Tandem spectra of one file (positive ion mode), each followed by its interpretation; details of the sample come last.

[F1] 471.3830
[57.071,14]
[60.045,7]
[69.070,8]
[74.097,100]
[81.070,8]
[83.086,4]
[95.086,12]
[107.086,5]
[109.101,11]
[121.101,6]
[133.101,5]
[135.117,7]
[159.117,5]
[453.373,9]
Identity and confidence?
Ion C31H51O3+, likely [M+H]+ of C31H50O3; structure open. Some main peaks are unassigned, so the spectrum may be mixed. Observed at 10.3 min.

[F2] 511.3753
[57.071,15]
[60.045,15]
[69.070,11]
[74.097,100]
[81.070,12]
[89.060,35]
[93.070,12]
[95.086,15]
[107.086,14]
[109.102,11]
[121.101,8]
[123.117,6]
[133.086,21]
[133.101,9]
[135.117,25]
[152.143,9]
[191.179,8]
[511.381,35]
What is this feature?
Ion C31H52NaO4+, likely [M+Na]+ of C31H52O4; structure open. Another ion of the same compound would help confirm this. Observed at 10.3 min.
Peak formulas, by exact mass: m/z 57.071 C4H9+; m/z 69.070 C5H9+; m/z 81.070 C6H9+; m/z 93.070 C7H9+; m/z 95.086 C7H11+; m/z 107.086 C8H11+; m/z 109.102 C8H13+; m/z 191.179 C14H23+; m/z 511.381 C31H52NaO4+ precursor

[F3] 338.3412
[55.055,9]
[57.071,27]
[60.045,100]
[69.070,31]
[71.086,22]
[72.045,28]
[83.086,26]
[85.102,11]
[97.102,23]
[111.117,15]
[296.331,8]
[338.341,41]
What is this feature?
Ion C22H44NO+, likely [M+H]+ of C22H43NO; structure open. Observed at 10.3 min.
Possible structures for C22H43NO [M+H]+ (probability): 28% N-[(E,7R,11R)-3,7,11,15-tetramethylhexadec-2-enyl]acetamide, CC(=O)NCC=C(C)CCCC(C)CCCC(C)CCCC(C)C; 8% CCCCCCCCC=CCCCCCCCCCCNC(C)=O (in silico); 64% none of these
Peak formulas, by exact mass: m/z 55.055 C4H7+; m/z 57.071 C4H9+; m/z 60.045 C2H6NO+; m/z 69.070 C5H9+; m/z 71.086 C5H11+; m/z 72.045 C3H6NO+; m/z 83.086 C6H11+; m/z 85.102 C6H13+; m/z 97.102 C7H13+; m/z 111.117 C8H15+; m/z 296.331 C20H42N+ (loss of C2H2O); m/z 338.341 C22H44NO+ precursor

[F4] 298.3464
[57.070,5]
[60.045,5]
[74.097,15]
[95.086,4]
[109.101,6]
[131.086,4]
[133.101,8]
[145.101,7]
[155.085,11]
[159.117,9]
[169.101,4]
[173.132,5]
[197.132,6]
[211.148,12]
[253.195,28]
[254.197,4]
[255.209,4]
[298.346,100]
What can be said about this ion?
Composition C20H44N+; not identified further. Observed at 10.3 min.

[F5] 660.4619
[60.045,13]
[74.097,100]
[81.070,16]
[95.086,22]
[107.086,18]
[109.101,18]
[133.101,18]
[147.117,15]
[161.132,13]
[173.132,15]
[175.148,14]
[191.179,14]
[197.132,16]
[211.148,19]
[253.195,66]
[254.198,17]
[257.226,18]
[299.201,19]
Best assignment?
By mass alone: 161.132 C12H17+, 109.101 C8H13+, 107.086 C8H11+, 95.086 C7H11+, 81.070 C6H9+. No formula scored well. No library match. Observed at 10.4 min.

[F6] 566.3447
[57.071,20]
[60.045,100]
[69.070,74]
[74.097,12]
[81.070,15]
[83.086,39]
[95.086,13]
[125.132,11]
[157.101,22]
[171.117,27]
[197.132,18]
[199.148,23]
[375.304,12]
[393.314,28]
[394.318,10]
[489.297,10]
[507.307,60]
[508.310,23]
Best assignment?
By mass alone: 171.117 C13H15+, 157.101 C12H13+, 125.132 C9H17+, 95.086 C7H11+, 83.086 C6H11+, 81.070 C6H9+, 74.097 C4H12N+. No formula scored well. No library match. Observed at 10.4 min.

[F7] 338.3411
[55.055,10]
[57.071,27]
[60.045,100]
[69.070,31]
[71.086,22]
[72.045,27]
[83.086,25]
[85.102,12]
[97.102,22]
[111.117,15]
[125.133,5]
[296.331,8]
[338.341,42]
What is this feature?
Ion C22H44NO+, likely [M+H]+ of C22H43NO; structure open. Observed at 10.4 min.
Possible structures for C22H43NO [M+H]+ (probability): 28% N-[(E,7R,11R)-3,7,11,15-tetramethylhexadec-2-enyl]acetamide, CC(=O)NCC=C(C)CCCC(C)CCCC(C)CCCC(C)C; 8% CCCCCCCCC=CCCCCCCCCCCNC(C)=O (in silico); 64% none of these
Peak formulas, by exact mass: m/z 55.055 C4H7+; m/z 57.071 C4H9+; m/z 60.045 C2H6NO+; m/z 69.070 C5H9+; m/z 71.086 C5H11+; m/z 72.045 C3H6NO+; m/z 83.086 C6H11+; m/z 85.102 C6H13+; m/z 97.102 C7H13+; m/z 111.117 C8H15+; m/z 125.133 C9H17+; m/z 296.331 C20H42N+ (loss of C2H2O); m/z 338.341 C22H44NO+ precursor

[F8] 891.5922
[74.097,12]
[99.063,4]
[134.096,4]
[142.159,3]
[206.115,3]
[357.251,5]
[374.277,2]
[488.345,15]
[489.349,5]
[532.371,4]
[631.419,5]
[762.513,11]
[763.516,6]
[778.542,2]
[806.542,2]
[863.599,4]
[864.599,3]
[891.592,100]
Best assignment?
Losses from the precursor: CO to 863.599. By mass alone: 142.159 C9H20N+, 134.096 C9H12N+. No formula scored well. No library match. Observed at 10.5 min.

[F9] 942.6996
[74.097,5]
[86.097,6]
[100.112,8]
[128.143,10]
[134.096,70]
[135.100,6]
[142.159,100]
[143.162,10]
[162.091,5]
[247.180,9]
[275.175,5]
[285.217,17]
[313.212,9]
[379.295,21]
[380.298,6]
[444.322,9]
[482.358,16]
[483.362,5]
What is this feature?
By mass alone: 142.159 C9H20N+, 134.096 C9H12N+, 128.143 C8H18N+, 100.112 C6H14N+, 86.097 C5H12N+. No formula scored well. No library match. Observed at 10.5 min.

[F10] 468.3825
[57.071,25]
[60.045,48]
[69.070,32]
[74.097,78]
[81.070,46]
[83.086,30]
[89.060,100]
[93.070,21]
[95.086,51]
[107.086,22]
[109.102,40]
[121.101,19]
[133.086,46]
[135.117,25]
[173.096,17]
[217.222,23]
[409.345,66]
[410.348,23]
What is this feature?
Best ion formula, uncertain: C31H50NO2+. Another ion of the same compound would help confirm this. Observed at 10.5 min.
Peak formulas, by exact mass: m/z 57.071 C4H9+; m/z 60.045 C2H6NO+; m/z 69.070 C5H9+; m/z 74.097 C4H12N+; m/z 81.070 C6H9+; m/z 83.086 C6H11+; m/z 93.070 C7H9+; m/z 95.086 C7H11+; m/z 107.086 C8H11+; m/z 109.102 C8H13+; m/z 173.096 C12H13O+

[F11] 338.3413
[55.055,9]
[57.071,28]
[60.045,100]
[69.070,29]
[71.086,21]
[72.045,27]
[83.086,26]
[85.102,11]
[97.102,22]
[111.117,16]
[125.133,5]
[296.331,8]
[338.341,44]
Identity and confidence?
Ion C22H44NO+, likely [M+H]+ of C22H43NO; structure open. Observed at 10.5 min.
Possible structures for C22H43NO [M+H]+ (probability): 28% N-[(E,7R,11R)-3,7,11,15-tetramethylhexadec-2-enyl]acetamide, CC(=O)NCC=C(C)CCCC(C)CCCC(C)CCCC(C)C; 8% CCCCCCCCC=CCCCCCCCCCCNC(C)=O (in silico); 64% none of these
Peak formulas, by exact mass: m/z 55.055 C4H7+; m/z 57.071 C4H9+; m/z 60.045 C2H6NO+; m/z 69.070 C5H9+; m/z 71.086 C5H11+; m/z 72.045 C3H6NO+; m/z 83.086 C6H11+; m/z 85.102 C6H13+; m/z 97.102 C7H13+; m/z 111.117 C8H15+; m/z 125.133 C9H17+; m/z 296.331 C20H42N+ (loss of C2H2O); m/z 338.341 C22H44NO+ precursor

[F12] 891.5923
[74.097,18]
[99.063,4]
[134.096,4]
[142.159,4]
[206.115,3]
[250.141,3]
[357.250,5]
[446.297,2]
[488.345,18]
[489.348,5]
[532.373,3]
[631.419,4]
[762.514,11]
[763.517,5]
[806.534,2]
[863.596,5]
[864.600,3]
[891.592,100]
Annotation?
By mass alone: 142.159 C9H20N+, 134.096 C9H12N+. No formula scored well. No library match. Observed at 10.5 min.

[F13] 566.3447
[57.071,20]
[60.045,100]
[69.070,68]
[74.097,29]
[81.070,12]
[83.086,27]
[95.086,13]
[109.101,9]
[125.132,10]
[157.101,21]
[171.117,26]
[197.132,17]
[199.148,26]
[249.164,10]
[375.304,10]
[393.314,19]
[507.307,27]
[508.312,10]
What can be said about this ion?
By mass alone: 171.117 C13H15+, 157.101 C12H13+, 125.132 C9H17+, 109.101 C8H13+, 95.086 C7H11+, 83.086 C6H11+, 81.070 C6H9+. No formula scored well. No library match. Observed at 10.6 min.

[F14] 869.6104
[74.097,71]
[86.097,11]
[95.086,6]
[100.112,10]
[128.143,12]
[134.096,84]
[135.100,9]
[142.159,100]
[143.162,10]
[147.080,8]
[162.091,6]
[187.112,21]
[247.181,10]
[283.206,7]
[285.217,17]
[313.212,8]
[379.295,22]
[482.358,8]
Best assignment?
By mass alone: 162.091 C10H12NO+, 142.159 C9H20N+, 134.096 C9H12N+, 128.143 C8H18N+, 100.112 C6H14N+, 95.086 C7H11+, 86.097 C5H12N+. No formula scored well. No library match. Observed at 10.6 min.

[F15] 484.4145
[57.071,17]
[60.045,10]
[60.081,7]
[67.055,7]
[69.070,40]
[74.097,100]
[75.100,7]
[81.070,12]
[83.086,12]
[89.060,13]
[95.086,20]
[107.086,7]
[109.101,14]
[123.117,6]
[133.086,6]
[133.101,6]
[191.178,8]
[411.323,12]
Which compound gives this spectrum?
Ion C32H54NO2+, likely [M+H]+ of C32H53NO2; structure open. Likely class: Prenol lipids. A better scan would help confirm this. Observed at 10.6 min.
Peak formulas, by exact mass: m/z 57.071 C4H9+; m/z 60.045 C2H6NO+; m/z 60.081 C3H10N+; m/z 67.055 C5H7+; m/z 69.070 C5H9+; m/z 74.097 C4H12N+; m/z 81.070 C6H9+; m/z 83.086 C6H11+; m/z 95.086 C7H11+; m/z 107.086 C8H11+; m/z 109.101 C8H13+

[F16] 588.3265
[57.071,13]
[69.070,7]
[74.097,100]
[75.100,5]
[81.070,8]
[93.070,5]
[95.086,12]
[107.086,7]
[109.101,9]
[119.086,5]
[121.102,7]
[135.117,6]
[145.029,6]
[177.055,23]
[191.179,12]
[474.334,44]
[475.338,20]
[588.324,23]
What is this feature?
By mass alone: 119.086 C9H11+, 109.101 C8H13+, 107.086 C8H11+, 95.086 C7H11+, 93.070 C7H9+, 81.070 C6H9+, 69.070 C5H9+. No formula scored well. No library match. Observed at 10.6 min.

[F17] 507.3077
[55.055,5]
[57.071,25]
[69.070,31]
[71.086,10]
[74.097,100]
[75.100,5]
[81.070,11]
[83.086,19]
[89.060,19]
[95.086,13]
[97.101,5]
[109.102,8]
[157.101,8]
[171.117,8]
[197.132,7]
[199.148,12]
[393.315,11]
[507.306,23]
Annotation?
By mass alone: 171.117 C13H15+, 109.102 C8H13+, 97.101 C7H13+, 95.086 C7H11+, 89.060 C4H9O2+, 83.086 C6H11+, 81.070 C6H9+. Commonly read as 89.060 (polyethylene glycol unit), though other structures fit. No formula scored well. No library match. Observed at 10.7 min.

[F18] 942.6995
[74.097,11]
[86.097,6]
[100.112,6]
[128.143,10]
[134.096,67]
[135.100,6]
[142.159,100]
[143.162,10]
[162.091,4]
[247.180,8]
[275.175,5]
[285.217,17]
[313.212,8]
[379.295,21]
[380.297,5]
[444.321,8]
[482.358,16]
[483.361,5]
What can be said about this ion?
By mass alone: 142.159 C9H20N+, 134.096 C9H12N+, 128.143 C8H18N+, 100.112 C6H14N+, 86.097 C5H12N+. No formula scored well. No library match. Observed at 10.7 min.

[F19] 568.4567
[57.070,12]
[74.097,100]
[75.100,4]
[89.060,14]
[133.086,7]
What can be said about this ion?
Best ion formula, uncertain: C33H62NO6+. This spectrum alone may not be enough to confirm it. Observed at 10.7 min.
Peak formulas, by exact mass: m/z 57.070 C4H9+

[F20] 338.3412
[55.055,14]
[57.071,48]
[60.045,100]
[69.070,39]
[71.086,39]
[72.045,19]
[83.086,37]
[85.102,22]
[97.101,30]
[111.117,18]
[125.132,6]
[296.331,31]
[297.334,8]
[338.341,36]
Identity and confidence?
Ion C22H44NO+, likely [M+H]+ of C22H43NO; structure open. Observed at 10.7 min.
Possible structures for C22H43NO [M+H]+ (probability): 28% N-[(E,7R,11R)-3,7,11,15-tetramethylhexadec-2-enyl]acetamide, CC(=O)NCC=C(C)CCCC(C)CCCC(C)CCCC(C)C; 8% CCCCCCCCC=CCCCCCCCCCCNC(C)=O (in silico); 64% none of these
Peak formulas, by exact mass: m/z 55.055 C4H7+; m/z 57.071 C4H9+; m/z 60.045 C2H6NO+; m/z 69.070 C5H9+; m/z 71.086 C5H11+; m/z 72.045 C3H6NO+; m/z 83.086 C6H11+; m/z 85.102 C6H13+; m/z 97.101 C7H13+; m/z 111.117 C8H15+; m/z 125.132 C9H17+; m/z 296.331 C20H42N+ (loss of C2H2O); m/z 338.341 C22H44NO+ precursor

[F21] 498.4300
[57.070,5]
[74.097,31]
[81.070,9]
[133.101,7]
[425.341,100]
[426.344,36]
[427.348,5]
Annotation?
Composition C33H56NO2+; not identified further. A better scan would help confirm this. Observed at 10.7 min.
Peak formulas, by exact mass: m/z 57.070 C4H9+; m/z 74.097 C4H12N+; m/z 81.070 C6H9+; m/z 425.341 C29H45O2+ (loss of C4H11N)

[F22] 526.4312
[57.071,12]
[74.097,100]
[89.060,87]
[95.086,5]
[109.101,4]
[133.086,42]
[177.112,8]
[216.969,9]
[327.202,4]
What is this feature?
Best ion formula, uncertain: C27H60NO8+. Likely class: Organooxygen compounds. Observed at 10.7 min.
Peak formulas, by exact mass: m/z 57.071 C4H9+; m/z 95.086 C7H11+; m/z 109.101 C8H13+; m/z 327.202 C14H31O8+

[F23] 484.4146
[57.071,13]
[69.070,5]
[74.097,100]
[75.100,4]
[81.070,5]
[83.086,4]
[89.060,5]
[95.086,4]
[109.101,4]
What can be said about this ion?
Composition C32H54NO2+; not identified further. Likely class: Prenol lipids. A better scan would help confirm this. Observed at 10.8 min.
Peak formulas, by exact mass: m/z 57.071 C4H9+; m/z 69.070 C5H9+; m/z 74.097 C4H12N+; m/z 81.070 C6H9+; m/z 83.086 C6H11+; m/z 95.086 C7H11+; m/z 109.101 C8H13+

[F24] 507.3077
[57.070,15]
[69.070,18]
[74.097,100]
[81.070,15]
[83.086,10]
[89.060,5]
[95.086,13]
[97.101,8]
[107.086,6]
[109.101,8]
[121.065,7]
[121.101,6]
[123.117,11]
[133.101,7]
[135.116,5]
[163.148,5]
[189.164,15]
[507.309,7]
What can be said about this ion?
By mass alone: 121.065 C8H9O+, 109.101 C8H13+, 107.086 C8H11+, 97.101 C7H13+, 95.086 C7H11+, 83.086 C6H11+, 81.070 C6H9+, 74.097 C4H12N+. No formula scored well. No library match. Observed at 10.8 min.

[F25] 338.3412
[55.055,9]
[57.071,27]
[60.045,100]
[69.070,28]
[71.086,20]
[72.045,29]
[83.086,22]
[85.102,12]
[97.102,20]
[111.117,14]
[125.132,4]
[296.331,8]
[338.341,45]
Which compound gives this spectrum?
Ion C22H44NO+, likely [M+H]+ of C22H43NO; structure open. Observed at 10.8 min.
Possible structures for C22H43NO [M+H]+ (probability): 28% N-[(E,7R,11R)-3,7,11,15-tetramethylhexadec-2-enyl]acetamide, CC(=O)NCC=C(C)CCCC(C)CCCC(C)CCCC(C)C; 8% CCCCCCCCC=CCCCCCCCCCCNC(C)=O (in silico); 64% none of these
Peak formulas, by exact mass: m/z 55.055 C4H7+; m/z 57.071 C4H9+; m/z 60.045 C2H6NO+; m/z 69.070 C5H9+; m/z 71.086 C5H11+; m/z 72.045 C3H6NO+; m/z 83.086 C6H11+; m/z 85.102 C6H13+; m/z 97.102 C7H13+; m/z 111.117 C8H15+; m/z 125.132 C9H17+; m/z 296.331 C20H42N+ (loss of C2H2O); m/z 338.341 C22H44NO+ precursor

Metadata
Source given for the study: environmental samples
MS platform: Q Exactive HF
Preparation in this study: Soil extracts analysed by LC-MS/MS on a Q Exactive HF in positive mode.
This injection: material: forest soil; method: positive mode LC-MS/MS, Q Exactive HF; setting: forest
Title: Tuebingen Forest Soil Meta-Metabolome
Repository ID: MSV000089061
